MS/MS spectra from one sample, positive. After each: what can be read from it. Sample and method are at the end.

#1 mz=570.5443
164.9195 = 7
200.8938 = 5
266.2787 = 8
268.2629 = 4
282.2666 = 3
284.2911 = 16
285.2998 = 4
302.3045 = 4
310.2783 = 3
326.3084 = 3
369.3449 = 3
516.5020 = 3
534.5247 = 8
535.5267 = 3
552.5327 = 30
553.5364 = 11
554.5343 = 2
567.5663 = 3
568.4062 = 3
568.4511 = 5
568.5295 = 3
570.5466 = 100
Mass differences fit H2O to 552.5327, 2 H2O to 534.5247. Tentative formulas, best first: C35H72NO4+ 0.94. Top candidate: [M+H]+ of C35H71NO4. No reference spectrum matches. Observed at 811 s.

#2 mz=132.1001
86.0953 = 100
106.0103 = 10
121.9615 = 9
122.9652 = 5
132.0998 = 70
Mass differences fit CH2O2 to 86.0953. Likely formula C6H13NO2 ([M+H]+, ion C6H14NO2+). Likely class: Carboxylic acids and derivatives. Confidence 0.80. Observed at 786 s.
Ranked candidates for C6H13NO2 [M+H]+: Isoleucine, CCC(C)C(N)C(=O)O: 16% | Leucine, CC(C)CC(N)C(=O)O: 5% | other: 79%

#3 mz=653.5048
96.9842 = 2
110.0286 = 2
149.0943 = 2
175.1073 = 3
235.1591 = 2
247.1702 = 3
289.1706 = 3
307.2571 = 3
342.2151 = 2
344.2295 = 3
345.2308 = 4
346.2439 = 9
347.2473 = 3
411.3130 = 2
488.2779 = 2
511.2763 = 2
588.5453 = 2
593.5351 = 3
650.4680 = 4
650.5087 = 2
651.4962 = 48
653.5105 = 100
Best ion formula, uncertain: C40H70NaO5+. This ion alone may not settle the call. Observed at 808 s.

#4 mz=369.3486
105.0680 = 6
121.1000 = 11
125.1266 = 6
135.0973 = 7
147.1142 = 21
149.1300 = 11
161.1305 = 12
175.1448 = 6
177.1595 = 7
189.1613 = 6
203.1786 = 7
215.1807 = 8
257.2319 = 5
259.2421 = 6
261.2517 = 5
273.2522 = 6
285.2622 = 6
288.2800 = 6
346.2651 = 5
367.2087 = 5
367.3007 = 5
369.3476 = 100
Best ion formula, uncertain: C27H45+. Observed at 794 s.

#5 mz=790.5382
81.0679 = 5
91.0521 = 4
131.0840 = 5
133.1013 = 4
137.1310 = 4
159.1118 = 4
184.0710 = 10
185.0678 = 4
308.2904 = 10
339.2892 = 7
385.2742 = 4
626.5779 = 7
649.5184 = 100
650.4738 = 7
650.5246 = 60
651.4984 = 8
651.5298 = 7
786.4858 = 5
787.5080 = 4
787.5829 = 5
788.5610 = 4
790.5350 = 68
Mass differences fit C2H8NO4P to 649.5184. Assigned ions: 649.5184 C43H69O4+, 308.2904 C20H38NO+, 184.0710 C5H15NO4P+, 131.0840 C10H11+, 91.0521 C7H7+, 81.0679 C6H9+. Best ion formula, uncertain: C45H77NO8P+. Likely class: Glycerophospholipids. Confidence 0.83. Observed at 777 s.

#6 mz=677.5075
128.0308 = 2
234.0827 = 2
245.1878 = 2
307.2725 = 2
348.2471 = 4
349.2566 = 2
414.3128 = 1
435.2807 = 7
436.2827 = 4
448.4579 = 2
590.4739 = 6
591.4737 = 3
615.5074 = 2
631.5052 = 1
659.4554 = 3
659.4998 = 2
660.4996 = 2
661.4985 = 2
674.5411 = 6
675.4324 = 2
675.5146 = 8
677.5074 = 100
Likely formula C37H70N2O7 ([M+Na]+, ion C37H70N2NaO7+). This ion alone may not settle the call. Confidence 0.87. Observed at 789 s.

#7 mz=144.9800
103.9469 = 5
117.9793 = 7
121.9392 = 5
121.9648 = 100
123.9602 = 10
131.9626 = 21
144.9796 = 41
Likely inorganic or metal-containing ion. Confidence 0.80. Observed at 825 s.

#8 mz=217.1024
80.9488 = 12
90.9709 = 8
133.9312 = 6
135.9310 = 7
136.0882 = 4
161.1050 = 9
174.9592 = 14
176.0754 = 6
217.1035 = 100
Likely inorganic or metal-containing ion. A better scan would help confirm this. Confidence 0.77. Observed at 812 s.

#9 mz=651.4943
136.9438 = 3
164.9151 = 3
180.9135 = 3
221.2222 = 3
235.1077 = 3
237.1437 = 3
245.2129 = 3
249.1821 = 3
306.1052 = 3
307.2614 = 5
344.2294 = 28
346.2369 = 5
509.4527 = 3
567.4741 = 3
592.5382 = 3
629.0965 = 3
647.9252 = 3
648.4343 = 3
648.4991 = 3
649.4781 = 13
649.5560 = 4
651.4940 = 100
Best ion formula, uncertain: C42H67O5+. This ion alone may not settle the call. Observed at 811 s.

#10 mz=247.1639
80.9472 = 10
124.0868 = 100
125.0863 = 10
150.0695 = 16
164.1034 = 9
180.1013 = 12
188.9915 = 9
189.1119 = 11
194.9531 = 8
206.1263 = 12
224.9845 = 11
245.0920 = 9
Best ion formula, uncertain: C12H19N6+. A better scan would help confirm this. Confidence 0.90. Observed at 813 s.

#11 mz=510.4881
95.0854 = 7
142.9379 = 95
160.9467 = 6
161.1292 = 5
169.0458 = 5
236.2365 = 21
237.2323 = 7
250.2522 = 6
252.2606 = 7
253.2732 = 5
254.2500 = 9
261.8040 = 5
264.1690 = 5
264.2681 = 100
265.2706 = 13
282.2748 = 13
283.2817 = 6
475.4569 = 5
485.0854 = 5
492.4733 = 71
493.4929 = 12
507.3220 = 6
Mass differences fit H2O to 492.4733. Main product ions: 492.4733 C32H62NO2+, 282.2748 C18H36NO+, 264.2681 C18H34N+, 236.2365 C16H30N+. Likely the lipid Cer 32:1;O2 (C32H63NO3, [M+H]+). Confidence 0.73. Observed at 784 s.

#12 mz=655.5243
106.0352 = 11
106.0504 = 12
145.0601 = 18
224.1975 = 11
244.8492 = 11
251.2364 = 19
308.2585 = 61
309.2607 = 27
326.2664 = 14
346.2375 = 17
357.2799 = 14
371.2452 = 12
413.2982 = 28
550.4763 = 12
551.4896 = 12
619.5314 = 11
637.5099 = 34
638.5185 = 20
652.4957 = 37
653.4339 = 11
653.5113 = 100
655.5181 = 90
Mass differences fit H2O to 637.5099. Best ion formula, uncertain: C37H71N2O7+. Confidence 0.58. Observed at 792 s.
Ranked candidates for C37H70N2O7 [M+H]+: CC(C)CCCCCCCCCCCC(=O)OC(CCCCCCCCCCCC(C)C)CC(=O)NCC(=O)NC(CO)C(=O)O: 38% | NAGlySer 15:0/17:0, CCCCCCCCCCCCCCC(=O)OC(CCCCCCCC)CCCCCCCC(=O)NCC(=O)NC(CO)C(=O)O: 4% | other: 58%

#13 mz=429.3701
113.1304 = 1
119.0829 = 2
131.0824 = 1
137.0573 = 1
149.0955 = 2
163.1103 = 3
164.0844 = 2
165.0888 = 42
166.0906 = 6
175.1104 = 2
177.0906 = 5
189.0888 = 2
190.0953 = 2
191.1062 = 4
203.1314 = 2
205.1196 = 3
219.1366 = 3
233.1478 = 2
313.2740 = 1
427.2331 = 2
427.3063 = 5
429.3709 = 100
Assigned ions: 191.1062 C12H15O2+, 177.0906 C11H13O2+, 165.0888 C10H13O2+. Best ion formula, uncertain: C29H49O2+. Confidence 0.87. Observed at 815 s.
Ranked candidates for C29H48O2 [M+H]+: Cc1c(C)c2c(c(C)c1O)CCC(C)(C=CCC(C)CCCC(C)CCCC(C)C)O2: 30% | C=C(C)C(CCC(C)CCCC(C)C)CCC1(C)CCc2c(C)c(O)c(C)c(C)c2O1: 3% | other: 67%

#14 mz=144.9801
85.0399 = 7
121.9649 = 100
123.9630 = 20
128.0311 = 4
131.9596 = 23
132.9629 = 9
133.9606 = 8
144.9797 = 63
Likely inorganic or metal-containing ion. A better scan would help confirm this. Confidence 0.78. Observed at 788 s.

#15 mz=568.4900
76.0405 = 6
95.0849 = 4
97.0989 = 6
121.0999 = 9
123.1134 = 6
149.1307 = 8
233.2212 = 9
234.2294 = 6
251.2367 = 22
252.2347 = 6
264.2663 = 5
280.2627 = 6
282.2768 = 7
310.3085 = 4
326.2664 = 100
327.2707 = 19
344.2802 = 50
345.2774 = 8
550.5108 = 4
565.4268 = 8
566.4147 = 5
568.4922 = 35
[M+H]+ of C34H65NO5; a weak lead is CC(C)CCCCCCCCCCCC(=O)OC(CCCCCCCCCCCC(C)C)CC(=O)NCC(=O)O or something close to it. Likely class: Carboxylic acids and derivatives. Confidence 0.55. Observed at 822 s.
Ranked candidates for C34H65NO5 [M+H]+: CC(C)CCCCCCCCCCCC(=O)OC(CCCCCCCCCCCC(C)C)CC(=O)NCC(=O)O: 55% | CCCCCCCCCCCCCCC(CC(=O)NCC(=O)O)OC(=O)CCCCCCCCCCCC(C)C: 5% | other: 40%

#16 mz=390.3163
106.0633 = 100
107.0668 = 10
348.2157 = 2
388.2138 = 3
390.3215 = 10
Tentative formulas, best first: C28H40N+ 0.22; C21H44NO5+ 0.16. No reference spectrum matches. Observed at 802 s.

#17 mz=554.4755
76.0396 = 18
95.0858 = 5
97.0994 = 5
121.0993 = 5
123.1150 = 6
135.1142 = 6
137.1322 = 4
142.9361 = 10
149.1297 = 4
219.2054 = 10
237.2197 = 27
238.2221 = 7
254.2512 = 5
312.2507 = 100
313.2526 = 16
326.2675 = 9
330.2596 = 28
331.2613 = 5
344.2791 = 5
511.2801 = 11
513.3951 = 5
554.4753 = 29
[M+H]+ of C33H63NO5; a weak lead is CC(C)CCCCCCCCCCCC(=O)OC(CCCCCCCCCCC(C)C)CC(=O)NCC(=O)O or something close to it. Likely class: Carboxylic acids and derivatives. Confidence 0.52. Observed at 808 s.
Ranked candidates for C33H63NO5 [M+H]+: Topostin B-553, CCCCCCCCCCCCCC(CC(=O)NCC(=O)O)OC(=O)CCCCCCCCCCCC(C)C: 17% | CC(C)CCCCCCCCCCCC(=O)OC(CCCCCCCCCCC(C)C)CC(=O)NCC(=O)O: 14% | other: 69%

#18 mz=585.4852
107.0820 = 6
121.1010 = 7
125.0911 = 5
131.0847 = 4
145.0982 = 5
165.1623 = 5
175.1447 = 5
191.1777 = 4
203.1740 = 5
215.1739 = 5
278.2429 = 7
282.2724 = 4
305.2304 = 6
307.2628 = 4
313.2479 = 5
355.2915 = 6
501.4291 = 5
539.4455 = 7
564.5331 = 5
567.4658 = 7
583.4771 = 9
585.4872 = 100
Mass differences fit C2H6O to 539.4455. Best ion formula, uncertain: C38H65O4+. Observed at 794 s.

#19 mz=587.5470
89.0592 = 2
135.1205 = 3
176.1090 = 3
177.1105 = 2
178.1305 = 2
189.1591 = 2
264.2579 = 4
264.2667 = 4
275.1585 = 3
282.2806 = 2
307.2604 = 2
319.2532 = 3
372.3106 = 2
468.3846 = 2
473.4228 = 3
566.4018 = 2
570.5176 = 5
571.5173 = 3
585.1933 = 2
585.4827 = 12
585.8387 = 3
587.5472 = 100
Mass differences fit NH3 to 570.5176. Best ion formula, uncertain: C36H72N2NaO2+. This ion alone may not settle the call. Observed at 810 s.

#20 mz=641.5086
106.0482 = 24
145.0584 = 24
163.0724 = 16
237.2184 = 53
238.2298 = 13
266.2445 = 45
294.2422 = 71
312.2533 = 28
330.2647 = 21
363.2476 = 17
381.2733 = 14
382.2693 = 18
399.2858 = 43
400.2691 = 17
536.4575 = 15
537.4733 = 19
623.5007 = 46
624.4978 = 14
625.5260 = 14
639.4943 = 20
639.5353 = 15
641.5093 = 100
Likely formula C36H68N2O7 ([M+H]+, ion C36H69N2O7+). Likely class: Carboxylic acids and derivatives. Confidence 0.92. Observed at 776 s.
Ranked candidates for C36H68N2O7 [M+H]+: Topostin D (D640), CCCCCCCCCCCCCC(CC(=O)NCC(=O)NC(CO)C(=O)O)OC(=O)CCCCCCCCCCCC(C)C: 14% | CC(C)CCCCCCCCCCCC(=O)OC(CCCCCCCCCCC(C)C)CC(=O)NCC(=O)NC(CO)C(=O)O: 14% | NAGlySer 15:0/16:0, CCCCCCCCCCCCCCC(=O)OC(CCCCCCCC)CCCCCCC(=O)NCC(=O)NC(CO)C(=O)O: 4% | other: 68%

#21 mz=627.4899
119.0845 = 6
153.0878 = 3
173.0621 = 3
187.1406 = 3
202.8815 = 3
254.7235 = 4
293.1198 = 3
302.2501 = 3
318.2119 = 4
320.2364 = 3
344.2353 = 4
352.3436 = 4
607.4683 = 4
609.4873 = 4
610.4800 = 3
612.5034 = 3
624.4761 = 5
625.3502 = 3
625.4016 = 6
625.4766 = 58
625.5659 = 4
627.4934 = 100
Best ion formula, uncertain: C40H67O5+. A better scan would help confirm this. Observed at 783 s.

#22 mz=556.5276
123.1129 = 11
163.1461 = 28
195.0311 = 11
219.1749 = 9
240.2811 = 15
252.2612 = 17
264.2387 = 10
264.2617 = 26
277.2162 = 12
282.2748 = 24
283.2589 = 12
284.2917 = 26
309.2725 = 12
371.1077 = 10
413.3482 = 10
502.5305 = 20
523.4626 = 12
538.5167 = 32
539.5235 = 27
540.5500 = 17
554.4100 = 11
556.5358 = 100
Mass differences fit H2O to 538.5167. Tentative formulas, best first: C34H70NO4+ 0.87. Top candidate: [M+H]+ of C34H69NO4. Under C34H70NO4+: peaks explained: 538.5167 C34H68NO3+, 284.2917 C18H38NO+, 163.1461 C12H19+. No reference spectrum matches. Observed at 794 s.

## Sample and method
Species: Mus musculus
MS platform: maXis
Preparation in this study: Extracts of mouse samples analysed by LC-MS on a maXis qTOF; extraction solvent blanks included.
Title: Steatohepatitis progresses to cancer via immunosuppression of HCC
